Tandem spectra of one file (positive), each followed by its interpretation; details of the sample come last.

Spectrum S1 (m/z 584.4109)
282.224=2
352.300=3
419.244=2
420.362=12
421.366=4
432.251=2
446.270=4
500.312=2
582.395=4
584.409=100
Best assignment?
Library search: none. Candidate ion formulas, none certain: C39H54NO3+ (80% of fragment height). It comes off at 7.5 min.

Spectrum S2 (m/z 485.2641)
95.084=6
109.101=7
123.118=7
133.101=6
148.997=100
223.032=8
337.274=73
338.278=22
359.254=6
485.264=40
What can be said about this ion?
[M+Na]+ of C23H43O7P; a weak lead is CCCCCC=CCC=CCCCCCCCC(=O)OCC(O)COP(=O)(O)OCC or something close to it. Likely class: Glycerophospholipids. (p = 0.52). It comes off at 7.4 min.
Candidates for C23H43O7P [M+Na]+, with the chance of each: CCCCCC=CCC=CCCCCCCCC(=O)OCC(O)COP(=O)(O)OCC (0.35); CCCCCC=CCC=CCCCCCCCC(=O)OCC(O)COP(=O)(OC)OC (in silico) (0.07); none of these (0.58)
Peak assignments: 95.084 = C7H11+; 109.101 = C8H13+; 123.118 = C9H15+; 133.101 = C10H13+; 148.997 = C2H7NaO4P+; 223.032 = C5H13NaO6P+; 337.274 = C21H37O3+ (loss of C2H6NaO4P); 359.254 = C21H36NaO3+ (loss of C2H7O4P); 485.264 = C23H43NaO7P+ (precursor)

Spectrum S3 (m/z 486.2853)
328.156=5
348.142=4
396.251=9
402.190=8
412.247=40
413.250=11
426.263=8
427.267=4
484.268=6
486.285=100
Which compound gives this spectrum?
Ion formula probably C28H40NO6+. (p = 0.53). It comes off at 5.5 min.
Peak assignments: 348.142 = C18H22NO6+ (loss of C10H18); 396.251 = C25H34NO3+ (loss of C3H6O3); 402.190 = C22H28NO6+ (loss of C6H12); 412.247 = C25H34NO4+ (loss of C3H6O2); 426.263 = C26H36NO4+ (loss of C2H4O2); 486.285 = C28H40NO6+ (precursor)

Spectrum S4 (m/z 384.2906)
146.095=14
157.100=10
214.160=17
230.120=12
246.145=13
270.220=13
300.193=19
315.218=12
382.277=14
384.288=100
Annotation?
Ion formula probably C25H38NO2+. Another ion of the same compound would help confirm this. (p = 0.75). It comes off at 6.4 min.
Peak assignments: 146.095 = C10H12N+; 157.100 = C12H13+; 214.160 = C15H20N+ (loss of C10H18O2); 270.220 = C19H28N+ (loss of C6H10O2); 300.193 = C19H26NO2+ (loss of C6H12); 384.288 = C25H38NO2+ (precursor)

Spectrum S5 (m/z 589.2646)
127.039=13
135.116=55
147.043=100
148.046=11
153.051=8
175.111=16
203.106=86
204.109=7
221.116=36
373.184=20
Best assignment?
Ion formula probably C31H41O11+. (p = 0.84). It comes off at 6.2 min.
Peak assignments: 127.039 = C6H7O3+; 135.116 = C10H15+; 147.043 = C9H7O2+; 175.111 = C12H15O+; 203.106 = C13H15O2+; 221.116 = C13H17O3+; 373.184 = C18H29O8+

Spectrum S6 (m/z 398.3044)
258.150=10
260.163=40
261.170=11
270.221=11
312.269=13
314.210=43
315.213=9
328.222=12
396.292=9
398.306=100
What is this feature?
Ion formula probably C26H40NO2+. (p = 0.52). It comes off at 6.5 min.
Peak assignments: 260.163 = C16H22NO2+ (loss of C10H18); 270.221 = C19H28N+ (loss of C7H12O2); 312.269 = C22H34N+ (loss of C4H6O2); 314.210 = C20H28NO2+ (loss of C6H12); 398.306 = C26H40NO2+ (precursor)

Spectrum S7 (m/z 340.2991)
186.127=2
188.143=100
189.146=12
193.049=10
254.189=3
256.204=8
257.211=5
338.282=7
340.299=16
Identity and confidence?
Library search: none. Candidate ion formulas, none certain: C24H38N+ (75% of fragment height). Under C24H38N+: main product ions: 256.204 C18H26N+, 188.143 C13H18N+. It comes off at 6.8 min.

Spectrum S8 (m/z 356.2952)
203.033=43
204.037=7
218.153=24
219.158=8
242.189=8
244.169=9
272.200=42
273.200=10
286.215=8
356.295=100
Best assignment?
Ion formula probably C24H38NO+. Possibly formed in the source. (p = 0.61). It comes off at 6.4 min.
Peak assignments: 218.153 = C14H20NO+ (loss of C10H18); 242.189 = C17H24N+ (loss of C7H14O); 244.169 = C16H22NO+ (loss of C8H16); 272.200 = C18H26NO+ (loss of C6H12); 286.215 = C19H28NO+ (loss of C5H10); 356.295 = C24H38NO+ (precursor)

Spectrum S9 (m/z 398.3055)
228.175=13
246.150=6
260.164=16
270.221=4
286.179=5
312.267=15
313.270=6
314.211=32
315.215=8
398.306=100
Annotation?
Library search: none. Candidate ion formulas, none certain: C26H40NO2+ (71% of fragment height). Under C26H40NO2+: assigned ions: 314.211 C20H28NO2+, 312.267 C22H34N+, 286.179 C18H24NO2+, 270.221 C19H28N+, 260.164 C16H22NO2+, 246.150 C15H20NO2+, 228.175 C16H22N+. It comes off at 6.4 min.

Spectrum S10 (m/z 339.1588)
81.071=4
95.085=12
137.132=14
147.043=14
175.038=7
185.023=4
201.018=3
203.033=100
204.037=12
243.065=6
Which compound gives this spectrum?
[M+H]+ of C21H22O4; probably 8-geranyloxypsoralen, CC(C)=CCCC(C)=CCOc1c2occc2cc2ccc(=O)oc12 or a near isomer. Likely class: Coumarins and derivatives. (p = 0.71). It comes off at 7.6 min.
Candidates for C21H22O4 [M+H]+, with the chance of each: 8-geranyloxypsoralen, CC(C)=CCCC(C)=CCOc1c2occc2cc2ccc(=O)oc12 (0.26); CC1=C(COc2c3occc3cc3ccc(=O)oc23)CC(C)(C)CC1 (0.08); none of these (0.66)
Peak assignments: 81.071 = C6H9+; 95.085 = C7H11+; 137.132 = C10H17+; 147.043 = C9H7O2+ (loss of C12H16O2); 175.038 = C10H7O3+ (loss of C11H16O); 203.033 = C11H7O4+ (loss of C10H16); 243.065 = C14H11O4+ (loss of C7H12)

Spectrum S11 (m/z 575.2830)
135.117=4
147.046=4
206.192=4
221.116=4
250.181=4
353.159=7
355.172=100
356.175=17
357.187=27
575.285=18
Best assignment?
Ion formula probably C29H44NaO10+. (p = 0.80). It comes off at 6.1 min.
Peak assignments: 353.159 = C18H25O7+; 575.285 = C29H44NaO10+ (precursor)

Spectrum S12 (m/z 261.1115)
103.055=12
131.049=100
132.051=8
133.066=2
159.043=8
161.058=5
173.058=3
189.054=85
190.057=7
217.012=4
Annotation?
[M+H]+ of C15H16O4; a weak lead is Isomeranzin, COc1ccc2ccc(=O)oc2c1CC(=O)C(C)C or something close to it. Likely class: Coumarins and derivatives. (p = 0.56). It comes off at 5.3 min.
Candidates, with the chance of each: Meranzin, COc1ccc2ccc(=O)oc2c1CC(O)C(C)(C)O as [M+H-H2O]+ (0.13); Isomeranzin, COc1ccc2ccc(=O)oc2c1CC(=O)C(C)C as [M+H]+ (0.09); Meranzin, COc1ccc2ccc(=O)oc2c1CC1OC1(C)C as [M+H]+ (0.08); none of these (0.70)
Peak assignments: 103.055 = C8H7+ (loss of C7H10O4); 131.049 = C9H7O+ (loss of C6H10O3); 159.043 = C10H7O2+ (loss of C5H10O2); 189.054 = C11H9O3+ (loss of C4H8O)

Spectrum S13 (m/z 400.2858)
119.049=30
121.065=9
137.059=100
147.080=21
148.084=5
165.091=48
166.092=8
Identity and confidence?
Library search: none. Candidate ion formulas, none certain: C25H38NO3+ (85% of fragment height). Top candidate: [M+H]+ of C25H37NO3. Under C25H38NO3+: fragment formulas: 165.091 C10H13O2+, 147.080 C10H11O+, 137.059 C8H9O2+, 121.065 C8H9O+, 119.049 C8H7O+. It comes off at 7.7 min.

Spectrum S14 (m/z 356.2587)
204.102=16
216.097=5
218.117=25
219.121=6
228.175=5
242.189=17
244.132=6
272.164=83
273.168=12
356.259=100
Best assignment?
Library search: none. Candidate ion formulas, none certain: C23H34NO2+ (72% of fragment height). Top candidate: [M+H]+ of C23H33NO2. Under C23H34NO2+: fragment formulas: 272.164 C17H22NO2+, 244.132 C15H18NO2+, 242.189 C17H24N+, 228.175 C16H22N+, 218.117 C13H16NO2+, 204.102 C12H14NO2+. It comes off at 5.9 min.

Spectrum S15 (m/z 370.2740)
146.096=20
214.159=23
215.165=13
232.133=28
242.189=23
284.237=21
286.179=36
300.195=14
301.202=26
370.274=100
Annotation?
Ion formula probably C24H36NO2+. (p = 0.87). It comes off at 6.1 min.
Peak assignments: 146.096 = C10H12N+; 214.159 = C15H20N+ (loss of C9H16O2); 232.133 = C14H18NO2+ (loss of C10H18); 242.189 = C17H24N+ (loss of C7H12O2); 284.237 = C20H30N+ (loss of C4H6O2); 286.179 = C18H24NO2+ (loss of C6H12); 300.195 = C19H26NO2+ (loss of C5H10); 370.274 = C24H36NO2+ (precursor)

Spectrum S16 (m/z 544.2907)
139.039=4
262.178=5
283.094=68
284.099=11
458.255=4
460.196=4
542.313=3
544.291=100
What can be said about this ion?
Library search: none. Candidate ion formulas, none certain: C23H47NO11P+ (92% of fragment height). It comes off at 5.4 min.

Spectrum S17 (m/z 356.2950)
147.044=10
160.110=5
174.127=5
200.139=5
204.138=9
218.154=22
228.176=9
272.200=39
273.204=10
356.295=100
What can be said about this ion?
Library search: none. Candidate ion formulas, none certain: C24H38NO+ (45% of fragment height). It comes off at 6.3 min.

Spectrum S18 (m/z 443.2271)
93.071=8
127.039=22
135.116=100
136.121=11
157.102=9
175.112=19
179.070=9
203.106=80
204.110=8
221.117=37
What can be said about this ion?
Ion formula probably C22H35O9+. (p = 0.65). It comes off at 5.5 min.
Peak assignments: 93.071 = C7H9+; 127.039 = C6H7O3+; 135.116 = C10H15+; 175.112 = C12H15O+; 179.070 = C10H11O3+; 203.106 = C13H15O2+; 221.117 = C13H17O3+

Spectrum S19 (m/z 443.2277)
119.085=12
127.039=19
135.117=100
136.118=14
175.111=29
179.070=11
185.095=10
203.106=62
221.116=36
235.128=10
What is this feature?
Ion formula probably C22H35O9+. (p = 0.65). It comes off at 5.5 min.
Peak assignments: 119.085 = C9H11+; 127.039 = C6H7O3+; 135.117 = C10H15+; 175.111 = C12H15O+; 179.070 = C10H11O3+; 185.095 = C13H13O+; 203.106 = C13H15O2+; 221.116 = C13H17O3+

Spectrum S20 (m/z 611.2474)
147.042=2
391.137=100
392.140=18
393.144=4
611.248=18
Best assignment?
Ion formula probably C31H40NaO11+. Another ion of the same compound would help confirm this. (p = 0.82). It comes off at 6.3 min.

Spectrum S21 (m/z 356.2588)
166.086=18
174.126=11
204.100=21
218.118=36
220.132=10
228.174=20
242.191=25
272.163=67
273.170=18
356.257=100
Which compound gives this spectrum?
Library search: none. Candidate ion formulas, none certain: C23H34NO2+ (81% of fragment height). Top candidate: [M+H]+ of C23H33NO2. Under C23H34NO2+: peaks explained: 272.163 C17H22NO2+, 242.191 C17H24N+, 228.174 C16H22N+, 220.132 C13H18NO2+, 218.118 C13H16NO2+, 204.100 C12H14NO2+, 174.126 C12H16N+, 166.086 C9H12NO2+. It comes off at 5.9 min.

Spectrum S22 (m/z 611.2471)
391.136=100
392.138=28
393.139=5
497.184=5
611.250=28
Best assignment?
Ion formula probably C31H40NaO11+. Another ion of the same compound would help confirm this. (p = 0.82). It comes off at 6.3 min.

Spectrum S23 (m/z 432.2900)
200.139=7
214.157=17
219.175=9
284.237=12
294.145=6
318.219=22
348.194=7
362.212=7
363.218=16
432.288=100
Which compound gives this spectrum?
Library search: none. Candidate ion formulas, none certain: C29H38NO2+ (79% of fragment height). Top candidate: [M+H]+ of C29H37NO2. Under C29H38NO2+: peaks explained: 362.212 C24H28NO2+, 348.194 C23H26NO2+, 318.219 C23H28N+, 284.237 C20H30N+, 219.175 C15H23O+, 214.157 C15H20N+. It comes off at 6.7 min.

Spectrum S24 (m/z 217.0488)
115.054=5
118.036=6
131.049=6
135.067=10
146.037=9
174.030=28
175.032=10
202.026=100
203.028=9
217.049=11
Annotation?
[M+H]+ of C12H8O4; probably Bergapten, COc1c2ccoc2cc2oc(=O)ccc12 or a near isomer. Likely class: Coumarins and derivatives. (p = 0.74). It comes off at 5.9 min.
Candidates for C12H8O4 [M+H]+, with the chance of each: Bergapten, COc1c2ccoc2cc2oc(=O)ccc12 (0.23); methoxsalen, COc1c2occc2cc2ccc(=O)oc12 (0.06); 4-methoxyfuro[2,3-f]chromen-7-one, COc1cc2oc(=O)ccc2c2occc12 (0.06); none of these (0.65)
Peak assignments: 115.054 = C9H7+ (loss of C3H2O4); 131.049 = C9H7O+ (loss of C3H2O3); 217.049 = C12H9O4+ (precursor)

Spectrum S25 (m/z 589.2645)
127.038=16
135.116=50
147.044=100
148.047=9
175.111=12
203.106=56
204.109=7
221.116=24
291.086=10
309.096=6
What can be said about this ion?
Ion formula probably C31H41O11+. (p = 0.84). It comes off at 6.3 min.
Peak assignments: 127.038 = C6H7O3+; 135.116 = C10H15+; 147.044 = C9H7O2+; 175.111 = C12H15O+; 203.106 = C13H15O2+; 221.116 = C13H17O3+; 291.086 = C15H15O6+; 309.096 = C15H17O7+

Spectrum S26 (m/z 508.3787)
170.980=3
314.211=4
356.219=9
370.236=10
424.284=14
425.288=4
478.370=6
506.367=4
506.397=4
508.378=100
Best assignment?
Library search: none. Candidate ion formulas, none certain: C33H50NO3+ (67% of fragment height). Precursor loses CH2O to 478.370. It comes off at 7.5 min.

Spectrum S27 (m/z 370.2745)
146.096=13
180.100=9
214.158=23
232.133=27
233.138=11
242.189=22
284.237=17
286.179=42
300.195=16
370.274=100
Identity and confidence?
Ion formula probably C24H36NO2+. (p = 0.87). It comes off at 6.0 min.
Peak assignments: 146.096 = C10H12N+; 180.100 = C10H14NO2+ (loss of C14H22); 214.158 = C15H20N+ (loss of C9H16O2); 232.133 = C14H18NO2+ (loss of C10H18); 242.189 = C17H24N+ (loss of C7H12O2); 284.237 = C20H30N+ (loss of C4H6O2); 286.179 = C18H24NO2+ (loss of C6H12); 300.195 = C19H26NO2+ (loss of C5H10); 370.274 = C24H36NO2+ (precursor)

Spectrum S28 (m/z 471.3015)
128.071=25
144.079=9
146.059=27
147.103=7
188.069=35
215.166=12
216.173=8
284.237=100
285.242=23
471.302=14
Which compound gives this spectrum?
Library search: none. Candidate ion formulas, none certain: C31H39N2O2+ (92% of fragment height). It comes off at 6.5 min.

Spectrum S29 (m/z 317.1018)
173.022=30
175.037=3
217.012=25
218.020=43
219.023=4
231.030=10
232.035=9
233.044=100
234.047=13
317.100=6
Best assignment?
[M+H]+ of C17H16O6; a weak lead is Byakangelicol, COc1c2ccoc2c(OCC2OC2(C)C)c2oc(=O)ccc12 or something close to it. Likely class: Coumarins and derivatives. (p = 0.59). It comes off at 5.7 min.
Candidates for C17H16O6 [M+H]+, with the chance of each: Byakangelicol, COc1c2ccoc2c(OCC2OC2(C)C)c2oc(=O)ccc12 (0.14); Isobyakangelicol, COc1c2ccoc2c(OCC(=O)C(C)C)c2oc(=O)ccc12 (0.10); Apaensin, C=C(C)C(O)COc1c2ccoc2c(OC)c2oc(=O)ccc12 (0.05); none of these (0.71)
Peak assignments: 233.044 = C12H9O5+ (loss of C5H8O); 317.100 = C17H17O6+ (precursor)

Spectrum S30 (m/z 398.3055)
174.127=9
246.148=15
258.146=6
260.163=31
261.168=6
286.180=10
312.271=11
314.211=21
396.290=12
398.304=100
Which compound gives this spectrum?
Ion formula probably C26H40NO2+. (p = 0.62). It comes off at 6.6 min.
Peak assignments: 174.127 = C12H16N+; 246.148 = C15H20NO2+ (loss of C11H20); 258.146 = C16H20NO2+ (loss of C10H20); 260.163 = C16H22NO2+ (loss of C10H18); 286.180 = C18H24NO2+ (loss of C8H16); 314.211 = C20H28NO2+ (loss of C6H12); 398.304 = C26H40NO2+ (precursor)

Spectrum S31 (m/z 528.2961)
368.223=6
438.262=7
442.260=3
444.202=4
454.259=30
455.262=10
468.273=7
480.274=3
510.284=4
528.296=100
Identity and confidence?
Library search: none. Candidate ion formulas, none certain: C30H42NO7+ (94% of fragment height). Under C30H42NO7+: main product ions: 510.284 C30H40NO6+, 480.274 C29H38NO5+, 468.273 C28H38NO5+, 454.259 C27H36NO5+, 444.202 C24H30NO7+, 442.260 C26H36NO5+, 438.262 C27H36NO4+, 368.223 C23H30NO3+. Precursor loses H2O to 510.284, C2H4O2 to 468.273. It comes off at 5.6 min.

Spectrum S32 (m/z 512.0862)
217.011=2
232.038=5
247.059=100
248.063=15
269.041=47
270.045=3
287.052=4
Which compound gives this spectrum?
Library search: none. Candidate ion formulas, none certain: C21H22NO12S+ (100% of fragment height). It comes off at 5.3 min.

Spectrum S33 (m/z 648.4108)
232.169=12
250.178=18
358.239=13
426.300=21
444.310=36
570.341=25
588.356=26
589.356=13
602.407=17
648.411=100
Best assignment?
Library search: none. No formula scored well. Precursor loses CH2O2 to 602.407. It comes off at 5.9 min.

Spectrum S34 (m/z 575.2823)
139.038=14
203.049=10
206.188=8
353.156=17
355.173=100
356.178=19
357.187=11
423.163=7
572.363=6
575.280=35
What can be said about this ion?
Ion formula probably C29H44NaO10+. (p = 0.80). It comes off at 6.0 min.
Peak assignments: 139.038 = C7H7O3+; 575.280 = C29H44NaO10+ (precursor)

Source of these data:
Source given for the study: food metagenome
Instrument: maXis
Preparation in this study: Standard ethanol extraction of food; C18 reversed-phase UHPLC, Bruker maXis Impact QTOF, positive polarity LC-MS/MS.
This injection: extract: ethanol; method: C18 UHPLC, positive mode, maXis Impact; material: Lemon_peel
Project: GFOP - Food - plate26 fruit/veg mixed
Tags: GFOP, food, fruit, mixed foods
